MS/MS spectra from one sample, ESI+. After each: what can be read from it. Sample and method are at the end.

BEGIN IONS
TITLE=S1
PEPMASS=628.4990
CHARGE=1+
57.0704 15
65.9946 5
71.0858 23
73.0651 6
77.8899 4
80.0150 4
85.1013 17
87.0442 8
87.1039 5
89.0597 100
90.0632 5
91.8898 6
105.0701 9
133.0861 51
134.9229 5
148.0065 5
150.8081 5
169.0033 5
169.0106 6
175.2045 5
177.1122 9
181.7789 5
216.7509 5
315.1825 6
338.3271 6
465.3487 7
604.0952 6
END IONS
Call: [M+NH4]+ of C32H66O10; a weak lead is CCCCCCCCCCCCCCOCCOCCOCCOCCOCCOCCOCCOCCOCCO or something close to it. Class: Organooxygen compounds. Observed at 6.6 min.
Assigned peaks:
- 177.1122: C8H17O4+
- 133.0861: C6H13O3+
- 105.0701: C8H9+
- 89.0597: C4H9O2+
- 87.0442: C4H7O2+
- 85.1013: C6H13+
- 73.0651: C4H9O+
- 71.0858: C5H11+
- 57.0704: C4H9+
Candidates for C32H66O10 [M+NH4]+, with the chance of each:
- CCCCCCCCCCCCCCOCCOCCOCCOCCOCCOCCOCCOCCOCCO 0.59
- other 0.41

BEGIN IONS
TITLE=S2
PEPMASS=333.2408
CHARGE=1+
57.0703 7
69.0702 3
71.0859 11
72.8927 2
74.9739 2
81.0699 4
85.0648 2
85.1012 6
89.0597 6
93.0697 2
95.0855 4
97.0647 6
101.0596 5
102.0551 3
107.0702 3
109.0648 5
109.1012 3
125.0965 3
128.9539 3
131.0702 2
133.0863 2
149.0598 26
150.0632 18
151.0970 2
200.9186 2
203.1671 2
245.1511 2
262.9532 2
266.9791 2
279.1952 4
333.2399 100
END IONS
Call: Tentative composition C19H34NaO3+. This ion alone may not settle the call. Observed at 6.6 min.
Assigned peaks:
- 333.2399: C19H34NaO3+ (precursor)
- 245.1511: C14H22NaO2+ (C5H12O lost)
- 131.0702: C6H11O3+
- 125.0965: C8H13O+
- 109.1012: C8H13+
- 109.0648: C7H9O+
- 107.0702: C4H11O3+
- 101.0596: C5H9O2+
- 97.0647: C6H9O+
- 95.0855: C7H11+
- 93.0697: C7H9+
- 85.1012: C6H13+
- 85.0648: C5H9O+
- 81.0699: C6H9+
- 71.0859: C5H11+
- 69.0702: C5H9+
- 57.0703: C4H9+

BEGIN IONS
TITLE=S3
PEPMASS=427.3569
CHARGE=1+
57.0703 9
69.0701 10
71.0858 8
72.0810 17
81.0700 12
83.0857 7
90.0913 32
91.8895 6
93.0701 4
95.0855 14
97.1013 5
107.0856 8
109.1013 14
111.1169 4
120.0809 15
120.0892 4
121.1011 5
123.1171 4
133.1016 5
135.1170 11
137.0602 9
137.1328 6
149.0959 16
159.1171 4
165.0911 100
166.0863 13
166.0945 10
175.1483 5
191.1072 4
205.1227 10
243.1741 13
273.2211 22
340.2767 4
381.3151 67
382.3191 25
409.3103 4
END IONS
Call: Mass differences fit C2H6O to 381.3151. Low-mass fragments fit 149.0959 C10H13O+, 137.1328 C10H17+, 137.0602 C8H9O2+, 135.1170 C10H15+, 121.1011 C9H13+, 120.0809 C8H10N+, 109.1013 C8H13+, 107.0856 C8H11+, 97.1013 C7H13+, 95.0855 C7H11+, 90.0913 C4H12NO+, 83.0857 C6H11+, 81.0700 C6H9+, 72.0810 C4H10N+, 71.0858 C5H11+, 69.0701 C5H9+, 57.0703 C4H9+. Possible markers: 120.0809 (phenylalanine immonium). No formula scored well. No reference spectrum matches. Observed at 6.6 min.

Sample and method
Species: Homo sapiens
MS platform: Q Exactive
Study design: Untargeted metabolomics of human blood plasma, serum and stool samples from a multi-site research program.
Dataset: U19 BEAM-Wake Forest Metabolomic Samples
Tags: Serum, Plasma, Fecal
